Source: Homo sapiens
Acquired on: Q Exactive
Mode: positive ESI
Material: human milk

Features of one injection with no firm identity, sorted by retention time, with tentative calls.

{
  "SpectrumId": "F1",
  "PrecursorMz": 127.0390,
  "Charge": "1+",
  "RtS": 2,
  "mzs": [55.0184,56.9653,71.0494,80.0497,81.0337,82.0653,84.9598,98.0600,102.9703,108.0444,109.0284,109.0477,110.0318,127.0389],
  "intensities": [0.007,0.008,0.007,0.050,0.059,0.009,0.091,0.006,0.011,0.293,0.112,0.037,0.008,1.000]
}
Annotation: Composition C6H7O3+; not identified further.

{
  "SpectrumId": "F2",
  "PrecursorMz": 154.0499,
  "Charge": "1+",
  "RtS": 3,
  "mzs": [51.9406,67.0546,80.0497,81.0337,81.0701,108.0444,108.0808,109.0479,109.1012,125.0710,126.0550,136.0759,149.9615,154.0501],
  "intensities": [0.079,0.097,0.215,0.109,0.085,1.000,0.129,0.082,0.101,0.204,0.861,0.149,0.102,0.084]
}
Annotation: C7H8NO3+; most likely C7H7NO3 as [M+H]+. No structure assigned. Confidence 0.80.
Assigned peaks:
154.0501: precursor
126.0550: C6H8NO2+
108.0444: C6H6NO+
81.0337: C5H5O+
80.0497: C5H6N+
67.0546: C5H7+

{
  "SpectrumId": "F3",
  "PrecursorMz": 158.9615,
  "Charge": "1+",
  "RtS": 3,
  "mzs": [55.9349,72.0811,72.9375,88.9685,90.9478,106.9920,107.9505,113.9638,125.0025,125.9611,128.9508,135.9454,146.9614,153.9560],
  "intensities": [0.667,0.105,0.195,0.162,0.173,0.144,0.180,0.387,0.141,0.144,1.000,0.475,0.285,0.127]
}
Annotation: Likely inorganic or metal-containing ion. Confidence 0.80.

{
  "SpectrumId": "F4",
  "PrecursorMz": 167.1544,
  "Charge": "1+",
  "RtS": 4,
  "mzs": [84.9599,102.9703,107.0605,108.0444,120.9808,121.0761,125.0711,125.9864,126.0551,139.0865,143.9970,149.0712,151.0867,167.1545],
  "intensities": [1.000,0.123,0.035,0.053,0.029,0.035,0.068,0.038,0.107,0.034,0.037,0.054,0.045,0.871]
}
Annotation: Tentative composition C10H19N2+. The call may need more than this one scan. Much of the strong signal is not assigned to this ion.

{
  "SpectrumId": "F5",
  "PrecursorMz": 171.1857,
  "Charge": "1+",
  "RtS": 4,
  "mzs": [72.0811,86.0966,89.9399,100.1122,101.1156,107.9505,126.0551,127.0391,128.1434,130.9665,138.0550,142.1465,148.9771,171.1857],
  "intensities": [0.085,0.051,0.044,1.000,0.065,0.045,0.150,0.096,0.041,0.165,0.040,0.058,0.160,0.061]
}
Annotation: C10H23N2+; most likely C10H22N2 as [M+H]+. No structure assigned. A better scan would help confirm this. Confidence 0.84.
Assigned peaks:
171.1857: precursor
128.1434: C8H18N+
100.1122: C6H14N+
86.0966: C5H12N+
72.0811: C4H10N+

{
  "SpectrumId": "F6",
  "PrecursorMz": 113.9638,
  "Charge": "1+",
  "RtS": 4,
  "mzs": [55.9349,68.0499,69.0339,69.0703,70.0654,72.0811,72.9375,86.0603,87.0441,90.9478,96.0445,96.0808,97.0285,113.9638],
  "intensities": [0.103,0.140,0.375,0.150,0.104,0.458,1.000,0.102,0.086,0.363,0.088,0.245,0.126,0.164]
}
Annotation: Reads as iron adduct ion (FeC2H4NO+). A better scan would help confirm this. Confidence 0.95.

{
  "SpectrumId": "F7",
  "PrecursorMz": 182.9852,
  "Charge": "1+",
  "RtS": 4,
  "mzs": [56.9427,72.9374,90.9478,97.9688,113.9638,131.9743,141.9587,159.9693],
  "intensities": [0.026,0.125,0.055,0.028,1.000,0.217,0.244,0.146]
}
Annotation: Likely inorganic or metal-containing ion. Confidence 0.80.

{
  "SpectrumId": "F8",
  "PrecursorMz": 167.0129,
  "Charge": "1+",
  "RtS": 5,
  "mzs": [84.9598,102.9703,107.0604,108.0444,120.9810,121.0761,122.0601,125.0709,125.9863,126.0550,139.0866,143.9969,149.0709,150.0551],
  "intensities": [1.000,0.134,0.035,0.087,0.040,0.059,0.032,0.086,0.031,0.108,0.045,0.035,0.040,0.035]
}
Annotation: Reads as calcium adduct ion (CaC5H7N2O2+). Confidence 0.65.

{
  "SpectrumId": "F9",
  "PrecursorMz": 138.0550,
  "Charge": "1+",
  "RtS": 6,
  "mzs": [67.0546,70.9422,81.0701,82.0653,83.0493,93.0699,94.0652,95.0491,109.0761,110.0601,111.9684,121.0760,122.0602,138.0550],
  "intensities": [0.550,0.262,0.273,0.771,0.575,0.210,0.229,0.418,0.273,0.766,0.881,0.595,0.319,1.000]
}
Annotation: Composition C7H8NO2+; not identified further. Confidence 0.99.
Assigned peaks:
138.0550: precursor
110.0601: C6H8NO+
95.0491: C6H7O+
94.0652: C6H8N+
83.0493: C5H7O+
82.0653: C5H8N+
67.0546: C5H7+

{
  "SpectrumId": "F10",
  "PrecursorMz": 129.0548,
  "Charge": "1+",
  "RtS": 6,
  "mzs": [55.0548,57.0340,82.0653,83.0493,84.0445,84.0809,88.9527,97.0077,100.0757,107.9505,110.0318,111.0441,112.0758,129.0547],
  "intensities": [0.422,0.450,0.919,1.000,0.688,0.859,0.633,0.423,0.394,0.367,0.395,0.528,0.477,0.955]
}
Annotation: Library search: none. No confident formula. Precursor loses H2O to 111.0441, CH2O2 to 83.0493, C2H2O3 to 55.0548. Small ions: 111.0441 C6H7O2+, 84.0445 C4H6NO+, 83.0493 C5H7O+, 57.0340 C3H5O+, 55.0548 C4H7+. Commonly read as 84.0445 (glutamate or glutamine fragment), though other structures fit.

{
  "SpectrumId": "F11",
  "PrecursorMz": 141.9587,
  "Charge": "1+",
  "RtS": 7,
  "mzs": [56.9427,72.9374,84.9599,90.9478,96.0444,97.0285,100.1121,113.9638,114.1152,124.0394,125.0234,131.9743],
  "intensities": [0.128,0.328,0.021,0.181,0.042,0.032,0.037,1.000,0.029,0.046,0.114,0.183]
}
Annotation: Likely inorganic or metal-containing ion. Confidence 0.80.

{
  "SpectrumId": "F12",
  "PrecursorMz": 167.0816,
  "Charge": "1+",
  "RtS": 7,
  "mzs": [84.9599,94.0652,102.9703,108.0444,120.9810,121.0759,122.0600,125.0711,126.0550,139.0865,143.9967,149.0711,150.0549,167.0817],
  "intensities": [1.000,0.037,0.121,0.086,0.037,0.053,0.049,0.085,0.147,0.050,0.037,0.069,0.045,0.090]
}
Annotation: C8H11N2O2+; most likely C8H10N2O2 as [M+H]+. No structure assigned. Much of the strong signal is not assigned to this ion.

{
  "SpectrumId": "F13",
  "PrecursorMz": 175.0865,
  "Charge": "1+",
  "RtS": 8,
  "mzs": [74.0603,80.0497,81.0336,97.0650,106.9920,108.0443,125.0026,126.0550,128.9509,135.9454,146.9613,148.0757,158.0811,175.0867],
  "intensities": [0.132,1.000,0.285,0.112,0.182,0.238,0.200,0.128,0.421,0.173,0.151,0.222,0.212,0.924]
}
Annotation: Tentative composition C10H11N2O+. A better scan would help confirm this. Confidence 0.80.
Assigned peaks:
175.0867: precursor
148.0757: C9H10NO+
108.0443: C6H6NO+
97.0650: C6H9O+
81.0336: C5H5O+
80.0497: C5H6N+

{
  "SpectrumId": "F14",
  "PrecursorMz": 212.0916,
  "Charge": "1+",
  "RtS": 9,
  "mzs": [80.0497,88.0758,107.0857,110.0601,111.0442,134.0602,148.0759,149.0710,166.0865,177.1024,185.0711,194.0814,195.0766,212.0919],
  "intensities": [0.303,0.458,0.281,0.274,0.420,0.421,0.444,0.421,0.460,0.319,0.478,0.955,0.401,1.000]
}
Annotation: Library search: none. No confident formula. Precursor loses H2O to 194.0814, CH2O2 to 166.0865, CH2O2 + H2O to 148.0759, C5H8O4 to 80.0497. Small ions: 166.0865 C9H12NO2+, 111.0442 C6H7O2+, 110.0601 C6H8NO+, 107.0857 C8H11+, 88.0758 C4H10NO+, 80.0497 C5H6N+.

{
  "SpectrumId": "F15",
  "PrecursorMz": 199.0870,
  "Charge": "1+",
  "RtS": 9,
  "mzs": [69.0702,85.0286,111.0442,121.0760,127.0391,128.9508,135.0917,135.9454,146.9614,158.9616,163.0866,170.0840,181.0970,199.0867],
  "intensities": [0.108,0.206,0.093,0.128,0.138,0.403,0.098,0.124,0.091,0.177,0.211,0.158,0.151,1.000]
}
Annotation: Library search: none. No confident formula. Small ions: 135.0917 C8H11N2+, 121.0760 C7H9N2+, 69.0702 C5H9+.

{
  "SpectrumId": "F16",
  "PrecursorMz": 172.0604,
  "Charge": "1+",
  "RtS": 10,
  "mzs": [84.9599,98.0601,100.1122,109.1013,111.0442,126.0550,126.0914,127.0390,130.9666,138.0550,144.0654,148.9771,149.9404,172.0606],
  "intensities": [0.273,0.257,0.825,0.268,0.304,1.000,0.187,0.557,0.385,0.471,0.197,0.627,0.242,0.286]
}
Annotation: Composition C7H10NO4+; not identified further. A better scan would help confirm this.

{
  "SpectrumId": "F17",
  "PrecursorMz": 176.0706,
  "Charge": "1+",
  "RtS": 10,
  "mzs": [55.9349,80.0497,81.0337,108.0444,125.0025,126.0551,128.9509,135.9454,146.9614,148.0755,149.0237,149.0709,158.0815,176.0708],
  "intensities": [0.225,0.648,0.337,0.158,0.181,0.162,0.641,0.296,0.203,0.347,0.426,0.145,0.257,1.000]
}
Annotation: Composition C10H10NO2+; not identified further. A better scan would help confirm this.

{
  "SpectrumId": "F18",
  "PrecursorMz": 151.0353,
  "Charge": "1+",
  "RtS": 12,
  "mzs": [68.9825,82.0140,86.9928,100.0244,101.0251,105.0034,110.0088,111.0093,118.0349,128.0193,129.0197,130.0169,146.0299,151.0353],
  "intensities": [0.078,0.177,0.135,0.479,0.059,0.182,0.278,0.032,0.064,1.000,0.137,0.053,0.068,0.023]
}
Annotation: Reads as magnesium adduct ion (MgC5H7N2O2+). Confidence 0.79.

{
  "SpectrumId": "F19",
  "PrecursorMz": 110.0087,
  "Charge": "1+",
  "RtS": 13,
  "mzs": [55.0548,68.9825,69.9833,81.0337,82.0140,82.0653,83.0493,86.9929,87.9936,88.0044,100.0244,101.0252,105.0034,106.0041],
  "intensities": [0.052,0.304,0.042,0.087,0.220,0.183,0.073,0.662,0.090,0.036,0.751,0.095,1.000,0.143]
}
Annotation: Reads as magnesium adduct ion (MgC3H4NO2+). Confidence 0.96.

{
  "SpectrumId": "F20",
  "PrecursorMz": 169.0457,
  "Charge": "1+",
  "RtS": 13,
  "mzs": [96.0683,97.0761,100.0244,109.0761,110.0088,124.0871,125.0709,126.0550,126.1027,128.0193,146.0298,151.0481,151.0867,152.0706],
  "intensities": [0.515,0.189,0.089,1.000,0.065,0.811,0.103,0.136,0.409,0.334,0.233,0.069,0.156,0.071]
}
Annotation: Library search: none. No confident formula.

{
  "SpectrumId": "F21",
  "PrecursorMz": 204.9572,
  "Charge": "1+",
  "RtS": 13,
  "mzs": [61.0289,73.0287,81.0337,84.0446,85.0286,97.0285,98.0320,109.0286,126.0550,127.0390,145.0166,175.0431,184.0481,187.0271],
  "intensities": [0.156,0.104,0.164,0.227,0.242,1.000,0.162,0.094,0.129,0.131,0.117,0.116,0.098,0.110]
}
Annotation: Likely inorganic or metal-containing ion. A better scan would help confirm this. Confidence 0.78.

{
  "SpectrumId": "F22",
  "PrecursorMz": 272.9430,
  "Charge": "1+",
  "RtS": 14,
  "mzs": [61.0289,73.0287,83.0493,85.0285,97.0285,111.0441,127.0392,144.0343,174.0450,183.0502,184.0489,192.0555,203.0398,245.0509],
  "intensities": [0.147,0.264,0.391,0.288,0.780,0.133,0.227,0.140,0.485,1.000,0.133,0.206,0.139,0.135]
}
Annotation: Likely inorganic or metal-containing ion. A better scan would help confirm this. Confidence 0.78.

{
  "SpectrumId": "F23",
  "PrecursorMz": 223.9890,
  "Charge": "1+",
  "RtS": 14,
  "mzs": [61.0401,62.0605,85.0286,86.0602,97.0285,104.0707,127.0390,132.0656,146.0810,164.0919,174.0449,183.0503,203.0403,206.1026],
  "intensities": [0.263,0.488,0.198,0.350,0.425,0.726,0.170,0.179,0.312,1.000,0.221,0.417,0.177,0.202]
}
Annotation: Likely inorganic or metal-containing ion. A better scan would help confirm this. Confidence 0.75.

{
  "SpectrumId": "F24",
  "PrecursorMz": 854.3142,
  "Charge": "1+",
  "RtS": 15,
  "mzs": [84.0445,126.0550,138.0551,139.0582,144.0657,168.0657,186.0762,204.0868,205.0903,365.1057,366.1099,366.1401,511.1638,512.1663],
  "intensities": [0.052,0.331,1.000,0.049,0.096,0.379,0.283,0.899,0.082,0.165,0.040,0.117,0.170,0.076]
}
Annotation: C32H56NO25+; most likely C32H55NO25 as [M+H]+. No structure assigned. Confidence 0.98.
Ranked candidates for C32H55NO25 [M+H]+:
CC(=O)NC1C(OC2C(O)C(CO)OC(OC3C(CO)OC(O)C(O)C3O)C2O)OC(CO)C(OC2OC(C)C(O)C(O)C2O)C1OC1OC(CO)C(O)C(O)C1O, p=5%
Glycan LNFP III, CC(=O)NC1C(OC2C(O)C(CO)OC(OC3C(CO)OC(O)C(O)C3O)C2O)OC(CO)C(OC2OC(CO)C(O)C(O)C2O)C1OC1OC(C)C(O)C(O)C1O, p=5%
CC(=O)NC1C(OC2C(CO)OC(OC3C(CO)OC(O)C(O)C3O)C(O)C2O)OC(CO)C(OC2OC(CO)C(O)C(O)C2O)C1OC1OC(C)C(O)C(O)C1O, p=4%
Lacto-N-fucopentaose-2, CC(=O)NC1C(OC2C(O)C(CO)OC(OC(C(O)CO)C(O)C(O)C=O)C2O)OC(CO)C(OC2OC(C)C(O)C(O)C2O)C1OC1OC(CO)C(O)C(O)C1O, p=4%
something else, p=82%
Assigned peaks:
366.1401: C14H24NO10+
365.1057: C24H15NO3+•
204.0868: C8H14NO5+
186.0762: C8H12NO4+
168.0657: C8H10NO3+
144.0657: C6H10NO3+
138.0551: C7H8NO2+
126.0550: C6H8NO2+
84.0445: C4H6NO+

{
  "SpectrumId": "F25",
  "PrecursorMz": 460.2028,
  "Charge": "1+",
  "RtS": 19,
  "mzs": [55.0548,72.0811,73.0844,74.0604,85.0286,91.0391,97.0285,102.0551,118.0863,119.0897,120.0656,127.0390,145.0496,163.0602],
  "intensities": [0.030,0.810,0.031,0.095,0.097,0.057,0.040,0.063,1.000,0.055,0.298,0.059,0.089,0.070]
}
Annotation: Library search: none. Candidate ion formulas, none certain: C17H34NO13+ (93% of fragment height). Assuming C17H34NO13+: fragment formulas: 163.0602 C6H11O5+, 145.0496 C6H9O4+, 127.0390 C6H7O3+, 91.0391 C3H7O3+, 85.0286 C4H5O2+.

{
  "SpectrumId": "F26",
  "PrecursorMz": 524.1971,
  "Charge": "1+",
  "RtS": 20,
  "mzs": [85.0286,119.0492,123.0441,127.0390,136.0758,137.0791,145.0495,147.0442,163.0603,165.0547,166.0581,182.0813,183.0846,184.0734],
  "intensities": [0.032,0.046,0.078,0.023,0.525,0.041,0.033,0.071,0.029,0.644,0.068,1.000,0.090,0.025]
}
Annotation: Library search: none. No confident formula. Small ions: 136.0758 C8H10NO+, 123.0441 C7H7O2+. Commonly read as 136.0758 (tyrosine immonium), though other structures fit.

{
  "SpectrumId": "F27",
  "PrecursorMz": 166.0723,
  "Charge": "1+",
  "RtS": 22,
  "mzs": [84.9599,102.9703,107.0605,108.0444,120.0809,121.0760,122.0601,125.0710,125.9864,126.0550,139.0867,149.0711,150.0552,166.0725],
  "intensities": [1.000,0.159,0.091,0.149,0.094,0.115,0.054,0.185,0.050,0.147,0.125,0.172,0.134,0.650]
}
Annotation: Composition C6H8N5O+; not identified further. A better scan would help confirm this. Much of the strong signal is not assigned to this ion.

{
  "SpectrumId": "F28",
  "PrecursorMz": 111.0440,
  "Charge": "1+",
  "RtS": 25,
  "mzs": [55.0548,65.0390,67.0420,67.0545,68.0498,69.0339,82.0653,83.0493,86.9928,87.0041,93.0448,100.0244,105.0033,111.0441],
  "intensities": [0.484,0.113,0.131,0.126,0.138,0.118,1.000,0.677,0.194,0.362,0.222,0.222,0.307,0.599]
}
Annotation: C6H7O2+; most likely C6H6O2 as [M+H]+. No structure assigned.

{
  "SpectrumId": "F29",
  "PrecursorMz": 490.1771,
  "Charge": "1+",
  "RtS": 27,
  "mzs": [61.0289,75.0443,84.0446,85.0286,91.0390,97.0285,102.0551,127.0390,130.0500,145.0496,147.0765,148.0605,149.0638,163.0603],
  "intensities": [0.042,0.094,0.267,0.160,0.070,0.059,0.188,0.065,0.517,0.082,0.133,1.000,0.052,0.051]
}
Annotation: Reads as magnesium adduct ion (MgC17H30N4O11+). Confidence 0.56.
